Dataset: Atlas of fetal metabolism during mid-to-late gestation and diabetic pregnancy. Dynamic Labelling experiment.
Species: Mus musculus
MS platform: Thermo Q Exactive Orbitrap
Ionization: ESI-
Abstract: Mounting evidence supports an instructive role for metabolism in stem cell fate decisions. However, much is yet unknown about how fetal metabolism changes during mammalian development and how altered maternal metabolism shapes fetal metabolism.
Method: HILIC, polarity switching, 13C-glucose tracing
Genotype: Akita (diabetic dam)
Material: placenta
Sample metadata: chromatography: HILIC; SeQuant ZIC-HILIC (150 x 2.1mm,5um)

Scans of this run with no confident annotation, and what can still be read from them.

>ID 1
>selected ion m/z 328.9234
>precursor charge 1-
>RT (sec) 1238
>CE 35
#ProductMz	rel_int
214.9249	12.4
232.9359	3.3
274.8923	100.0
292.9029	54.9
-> Likely inorganic or metal-containing ion. (p = 0.80)

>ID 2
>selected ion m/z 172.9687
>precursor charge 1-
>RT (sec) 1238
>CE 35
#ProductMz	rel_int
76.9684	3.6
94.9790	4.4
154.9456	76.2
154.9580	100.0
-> Likely inorganic or metal-containing ion. (p = 0.80) The spectrum may be mixed.

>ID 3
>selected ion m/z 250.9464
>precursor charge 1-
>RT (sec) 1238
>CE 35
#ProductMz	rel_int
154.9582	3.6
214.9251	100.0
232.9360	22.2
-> Likely inorganic or metal-containing ion. (p = 0.80)

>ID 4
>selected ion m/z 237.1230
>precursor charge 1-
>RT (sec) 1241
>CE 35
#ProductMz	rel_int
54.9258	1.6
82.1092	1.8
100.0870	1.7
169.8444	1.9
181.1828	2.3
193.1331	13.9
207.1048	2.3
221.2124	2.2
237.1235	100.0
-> Ion formula probably C12H17N2O3-. A better scan would help confirm this.

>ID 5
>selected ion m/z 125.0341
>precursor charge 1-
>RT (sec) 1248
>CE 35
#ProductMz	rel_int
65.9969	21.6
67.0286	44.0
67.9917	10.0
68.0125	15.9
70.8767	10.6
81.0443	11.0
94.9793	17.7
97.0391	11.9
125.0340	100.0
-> Neutral losses: CO to 97.0391, CO2 to 81.0443.

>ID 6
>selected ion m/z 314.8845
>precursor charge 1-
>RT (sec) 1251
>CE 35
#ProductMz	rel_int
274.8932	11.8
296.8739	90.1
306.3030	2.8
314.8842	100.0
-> Likely inorganic or metal-containing ion. (p = 0.65)

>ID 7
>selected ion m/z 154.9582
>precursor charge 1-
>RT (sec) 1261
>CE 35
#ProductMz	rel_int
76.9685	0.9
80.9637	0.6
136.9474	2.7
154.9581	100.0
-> Likely inorganic or metal-containing ion. A better scan would help confirm this. (p = 0.78)

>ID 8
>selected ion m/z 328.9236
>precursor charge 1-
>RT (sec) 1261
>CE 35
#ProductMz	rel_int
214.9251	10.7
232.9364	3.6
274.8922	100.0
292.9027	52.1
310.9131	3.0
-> Likely inorganic or metal-containing ion. (p = 0.80)

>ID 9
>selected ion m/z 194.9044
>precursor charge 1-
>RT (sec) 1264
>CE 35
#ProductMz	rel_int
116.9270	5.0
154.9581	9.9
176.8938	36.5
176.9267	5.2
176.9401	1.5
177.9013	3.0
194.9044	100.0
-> Likely inorganic or metal-containing ion. (p = 0.80)

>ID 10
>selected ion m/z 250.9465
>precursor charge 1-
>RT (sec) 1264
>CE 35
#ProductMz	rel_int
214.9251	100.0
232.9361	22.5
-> Likely inorganic or metal-containing ion. (p = 0.80)

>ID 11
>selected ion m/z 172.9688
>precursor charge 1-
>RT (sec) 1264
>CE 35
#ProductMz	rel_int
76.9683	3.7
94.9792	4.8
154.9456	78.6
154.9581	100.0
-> Likely inorganic or metal-containing ion. (p = 0.80) The spectrum may be mixed.

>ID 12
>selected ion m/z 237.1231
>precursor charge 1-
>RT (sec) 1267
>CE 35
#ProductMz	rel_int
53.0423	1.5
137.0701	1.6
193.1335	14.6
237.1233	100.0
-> Ion formula probably C12H17N2O3-. A better scan would help confirm this.

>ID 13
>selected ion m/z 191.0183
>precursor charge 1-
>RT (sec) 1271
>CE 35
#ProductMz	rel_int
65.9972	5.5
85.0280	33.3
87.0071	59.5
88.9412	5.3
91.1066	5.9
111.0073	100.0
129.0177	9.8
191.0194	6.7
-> The ion is C6H7O7-. A better scan would help confirm this. Some main peaks are unassigned, so the spectrum may be mixed.

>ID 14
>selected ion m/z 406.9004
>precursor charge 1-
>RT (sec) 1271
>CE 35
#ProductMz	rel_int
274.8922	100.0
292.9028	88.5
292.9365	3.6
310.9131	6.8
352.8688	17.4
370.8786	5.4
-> Likely inorganic or metal-containing ion. (p = 0.80)

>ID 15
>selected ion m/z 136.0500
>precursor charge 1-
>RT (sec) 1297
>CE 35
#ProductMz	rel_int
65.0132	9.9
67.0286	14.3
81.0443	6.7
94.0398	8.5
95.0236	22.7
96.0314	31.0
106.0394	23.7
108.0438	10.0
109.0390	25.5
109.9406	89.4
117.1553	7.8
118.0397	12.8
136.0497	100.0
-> Neutral losses: H2O to 118.0397, HCN to 109.0390, CH2O to 106.0394.

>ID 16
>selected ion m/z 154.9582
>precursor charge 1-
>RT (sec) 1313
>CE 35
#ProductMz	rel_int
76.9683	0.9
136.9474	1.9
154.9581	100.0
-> Likely inorganic or metal-containing ion. A better scan would help confirm this. (p = 0.78)
